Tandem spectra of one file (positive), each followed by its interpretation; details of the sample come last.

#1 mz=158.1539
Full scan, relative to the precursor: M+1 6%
large (>25%):
58.0651 [C3H8N+]	158.1541 [C9H20NO+ (precursor)]
medium (5-25%):
57.0698 [C4H9+]	85.0648 [C5H9O+ (C4H11N lost)]	87.0553	102.0914 [C5H12NO+ (C4H8 lost)]	123.1170 [C9H15+ (H2O + NH3 lost)]	141.0661
small (<5%):
56.0495 [C3H6N+]	59.0605	67.0542 [C5H7+ (C4H13NO lost)]	70.0650	72.0443	81.0698 [C6H9+ (C3H11NO lost)]	95.0856 [C7H11+ (C2H9NO lost)]	130.0654	140.1075	140.1432	143.0735
-> Tentatively 2,2,6,6-Tetramethyl-4-piperidinol, CC1(C)CC(O)CC(C)(C)N1 (C9H19NO, [M+H]+). tR 90 s. Collision energy 35.
Structure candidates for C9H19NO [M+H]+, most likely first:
54% 2,2,6,6-Tetramethyl-4-piperidinol, CC1(C)CC(O)CC(C)(C)N1
46% not listed

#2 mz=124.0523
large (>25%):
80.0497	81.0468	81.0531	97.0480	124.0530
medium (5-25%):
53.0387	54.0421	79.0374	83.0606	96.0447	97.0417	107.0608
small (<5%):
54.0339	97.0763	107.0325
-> Low-mass fragments fit 96.0447 C5H6NO+, 80.0497 C5H6N+, 53.0387 C4H5+. The spectrum may be mixed. tR 90 s. Collision energy 35.

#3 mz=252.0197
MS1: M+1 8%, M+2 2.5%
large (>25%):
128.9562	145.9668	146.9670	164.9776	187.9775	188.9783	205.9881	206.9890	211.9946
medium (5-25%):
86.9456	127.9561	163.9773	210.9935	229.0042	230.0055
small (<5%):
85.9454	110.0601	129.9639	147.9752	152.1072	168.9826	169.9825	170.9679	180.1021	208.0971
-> Likely inorganic or metal-containing ion. tR 91 s. Collision energy 35.

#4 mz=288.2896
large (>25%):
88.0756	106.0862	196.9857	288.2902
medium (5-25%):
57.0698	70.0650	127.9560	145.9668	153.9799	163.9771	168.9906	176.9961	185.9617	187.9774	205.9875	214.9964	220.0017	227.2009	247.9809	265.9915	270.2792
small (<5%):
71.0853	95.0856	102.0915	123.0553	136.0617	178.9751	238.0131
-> Ion formula C17H38NO2+; adduct and structure open. The spectrum may be mixed. tR 91 s. Collision energy 35.

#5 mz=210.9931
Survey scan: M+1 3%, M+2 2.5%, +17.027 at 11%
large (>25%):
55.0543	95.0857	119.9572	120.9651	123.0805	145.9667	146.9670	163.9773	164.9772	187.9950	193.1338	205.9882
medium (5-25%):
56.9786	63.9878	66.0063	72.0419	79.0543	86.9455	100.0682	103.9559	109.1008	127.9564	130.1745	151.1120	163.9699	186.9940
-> Likely inorganic or metal-containing ion. tR 91 s. Collision energy 35.

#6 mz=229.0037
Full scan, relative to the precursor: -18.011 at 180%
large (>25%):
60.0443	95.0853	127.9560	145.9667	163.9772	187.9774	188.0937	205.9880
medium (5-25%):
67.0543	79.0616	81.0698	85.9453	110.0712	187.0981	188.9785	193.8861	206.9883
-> Likely inorganic or metal-containing ion. This scan alone may not settle the call. tR 91 s. Collision energy 35.

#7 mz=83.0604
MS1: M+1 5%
large (>25%):
83.0603 [C4H7N2+ (precursor)]
medium (5-25%):
56.0494 [C3H6N+ (HCN lost)]
small (<5%):
52.0405	55.0542	73.9604
-> Ion C4H7N2+, likely [M+H]+ of C4H6N2; structure open. tR 91 s. Collision energy 35.
Structure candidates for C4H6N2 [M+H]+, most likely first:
24% Fomepizole, Cc1cn[nH]c1
16% 1-Methylimidazole, Cn1ccnc1
8% 2-Methylimidazole, Cc1ncc[nH]1
52% not listed

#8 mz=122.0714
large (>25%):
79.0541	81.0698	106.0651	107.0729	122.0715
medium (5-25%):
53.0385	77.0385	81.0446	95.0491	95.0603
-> Ion C6H8N3+, likely [M+H]+ of C6H7N3; structure open. The spectrum may be mixed. tR 92 s. Collision energy 35.

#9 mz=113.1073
large (>25%):
83.0603 [C4H7N2+ (C2H6 lost)]	113.1072 [C6H13N2+ (precursor)]
medium (5-25%):
54.0338 [C3H4N+ (C3H9N lost)]	81.0446	84.0807 [C5H10N+ (CH3N lost)]	86.0599
small (<5%):
56.0494 [C3H6N+ (C3H7N lost)]	58.0651 [C3H8N+ (C3H5N lost)]	59.0491	67.0542	68.0494 [C4H6N+ (C2H7N lost)]	69.0446 [C3H5N2+ (C3H8 lost)]	69.0698	70.0650 [C4H8N+ (C2H5N lost)]	71.0603 [C3H7N2+ (C3H6 lost)]	84.0682	85.0759 [C4H9N2+ (C2H4 lost)]	95.0602	96.0807 [C6H10N+ (NH3 lost)]
-> [M+H]+ of C6H12N2; a weak lead is 1,4-Diazabicyclo[2.2.2]octane, C1CN2CCN1CC2 or something close to it. The spectrum may be mixed. tR 92 s. Collision energy 35.
Structure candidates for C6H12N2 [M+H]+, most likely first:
39% 1,4-Diazabicyclo[2.2.2]octane, C1CN2CCN1CC2
61% not listed

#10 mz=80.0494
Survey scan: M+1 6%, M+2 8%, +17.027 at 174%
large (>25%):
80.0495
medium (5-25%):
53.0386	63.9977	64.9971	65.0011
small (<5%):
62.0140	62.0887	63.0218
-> Ion formula C5H6N+; adduct and structure open. tR 92 s. Collision energy 35.

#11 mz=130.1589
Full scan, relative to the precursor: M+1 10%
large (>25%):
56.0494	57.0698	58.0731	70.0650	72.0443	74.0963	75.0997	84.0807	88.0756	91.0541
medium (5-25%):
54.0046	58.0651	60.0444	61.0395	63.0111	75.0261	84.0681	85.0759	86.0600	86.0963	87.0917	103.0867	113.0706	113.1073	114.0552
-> Ion formula C8H20N+; adduct and structure open. May be an in-source fragment. Some main peaks are unassigned, so the spectrum may be mixed. tR 93 s. Collision energy 35.

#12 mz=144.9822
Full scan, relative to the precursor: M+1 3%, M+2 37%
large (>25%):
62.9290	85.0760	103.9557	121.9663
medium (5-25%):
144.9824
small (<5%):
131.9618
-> Likely inorganic or metal-containing ion. This scan alone may not settle the call. tR 94 s. Collision energy 35.

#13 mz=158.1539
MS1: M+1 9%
large (>25%):
58.0651 [C3H8N+]	158.1541 [C9H20NO+ (precursor)]
medium (5-25%):
57.0698 [C4H9+]	85.0647 [C5H9O+ (C4H11N lost)]	87.0553	123.1170 [C9H15+ (H2O + NH3 lost)]
small (<5%):
59.0491	59.0604	67.0542	70.0650	74.9740	81.0698 [C6H9+ (C3H11NO lost)]	84.0808	95.0854	102.0914 [C5H12NO+ (C4H8 lost)]	112.0763	115.0540	116.0458	125.1228	128.0796	130.0654	141.0661	143.0731
-> Tentatively 2,2,6,6-Tetramethyl-4-piperidinol, CC1(C)CC(O)CC(C)(C)N1 (C9H19NO, [M+H]+). tR 95 s. Collision energy 35.
Structure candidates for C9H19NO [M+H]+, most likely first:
54% 2,2,6,6-Tetramethyl-4-piperidinol, CC1(C)CC(O)CC(C)(C)N1
46% not listed

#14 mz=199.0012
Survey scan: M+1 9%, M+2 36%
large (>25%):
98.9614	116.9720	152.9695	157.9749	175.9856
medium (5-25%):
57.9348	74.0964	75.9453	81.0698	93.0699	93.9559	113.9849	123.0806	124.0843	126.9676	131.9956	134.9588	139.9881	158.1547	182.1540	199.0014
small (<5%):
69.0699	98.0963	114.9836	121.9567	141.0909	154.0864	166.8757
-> Likely inorganic or metal-containing ion. tR 95 s. Collision energy 35.

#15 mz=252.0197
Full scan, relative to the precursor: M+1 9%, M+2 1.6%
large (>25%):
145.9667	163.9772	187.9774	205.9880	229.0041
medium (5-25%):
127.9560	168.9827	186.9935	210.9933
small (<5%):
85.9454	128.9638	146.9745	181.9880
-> Likely inorganic or metal-containing ion. tR 95 s. Collision energy 35.

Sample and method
Sample origin: Homo sapiens
MS platform: Thermo Orbitrap Fusion Lumos Tribrid
Study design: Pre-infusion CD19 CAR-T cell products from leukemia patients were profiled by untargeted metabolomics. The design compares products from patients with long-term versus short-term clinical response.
Material: pre-infusion CD19 CAR-T cells
Method: HILIC positive mode
Clinical group: leukemia
Run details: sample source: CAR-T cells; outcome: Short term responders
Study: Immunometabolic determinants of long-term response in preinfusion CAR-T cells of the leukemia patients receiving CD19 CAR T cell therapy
